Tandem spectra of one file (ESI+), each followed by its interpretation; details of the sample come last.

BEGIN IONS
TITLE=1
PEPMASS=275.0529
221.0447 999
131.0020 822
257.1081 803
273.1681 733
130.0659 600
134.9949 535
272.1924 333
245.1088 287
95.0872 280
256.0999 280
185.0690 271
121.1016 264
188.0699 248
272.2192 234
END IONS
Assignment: No formula scored well. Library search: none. RT = 1013 s

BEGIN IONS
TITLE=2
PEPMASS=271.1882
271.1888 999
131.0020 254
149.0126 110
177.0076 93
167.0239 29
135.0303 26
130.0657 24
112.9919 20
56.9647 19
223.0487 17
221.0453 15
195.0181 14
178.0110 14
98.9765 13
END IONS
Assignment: No formula scored well. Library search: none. RT = 1017 s

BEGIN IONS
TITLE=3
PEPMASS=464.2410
191.1072 999 C12H15O2+
278.1759 359 C16H24NO3+
192.1108 143
279.1792 76
464.2414 72 C26H35NNaO5+ (precursor)
END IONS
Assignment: Likely formula C26H35NO5 ([M+Na]+, ion C26H35NNaO5+). Another ion of the same compound would help confirm this. Confidence 0.83. RT = 1029 s

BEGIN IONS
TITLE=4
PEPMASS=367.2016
252.1028 999 C16H14NO2+
268.1335 998 C17H18NO2+
284.1192 782 C21H16O+•
367.2020 569 C22H27N2O3+ (precursor)
309.1607 402 C19H21N2O2+
253.1070 276
285.1223 233
226.2188 179
267.1131 175 C16H15N2O2+
310.1447 170 C19H20NO3+
130.0655 146 C9H8N+
269.1375 141
254.2493 138
188.0715 130 C11H10NO2+
END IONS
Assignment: Likely formula C22H26N2O3 ([M+H]+, ion C22H27N2O3+). Confidence 0.77. RT = 1033 s

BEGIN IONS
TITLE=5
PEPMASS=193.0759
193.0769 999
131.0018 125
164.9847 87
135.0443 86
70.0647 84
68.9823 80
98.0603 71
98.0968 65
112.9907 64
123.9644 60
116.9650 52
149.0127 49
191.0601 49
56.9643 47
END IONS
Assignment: Small ions: 98.0968 C6H12N+, 98.0603 C5H8NO+, 70.0647 C4H8N+. No formula scored well. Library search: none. RT = 1038 s

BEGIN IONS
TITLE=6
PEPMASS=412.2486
147.0810 999 C10H11O+
191.1071 705 C12H15O2+
148.0847 121
192.1109 76
119.0871 44
END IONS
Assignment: Ion formula probably C25H34NO4+. Confidence 0.78. RT = 1042 s

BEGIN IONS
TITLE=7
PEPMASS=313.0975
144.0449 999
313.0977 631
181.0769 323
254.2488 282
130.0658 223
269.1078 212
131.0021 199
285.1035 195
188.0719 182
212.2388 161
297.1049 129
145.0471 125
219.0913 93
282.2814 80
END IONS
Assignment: Losses from the precursor: CO to 285.1035, CO2 to 269.1078. Small ions: 130.0658 C9H8N+. No formula scored well. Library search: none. RT = 1047 s

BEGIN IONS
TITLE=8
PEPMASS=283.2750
254.2488 999 C16H32NO+
255.2520 193
200.0949 149
201.1023 113
225.1393 72
73.0762 66 C3H9N2+
131.0018 51
END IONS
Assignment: Likely formula C17H34N2O ([M+H]+, ion C17H35N2O+). Confidence 0.84. RT = 1057 s

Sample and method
MS platform: maXis
Preparation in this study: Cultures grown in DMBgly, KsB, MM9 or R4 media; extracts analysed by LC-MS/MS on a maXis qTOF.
Medium: DMBgly
Run type: medium control
Study: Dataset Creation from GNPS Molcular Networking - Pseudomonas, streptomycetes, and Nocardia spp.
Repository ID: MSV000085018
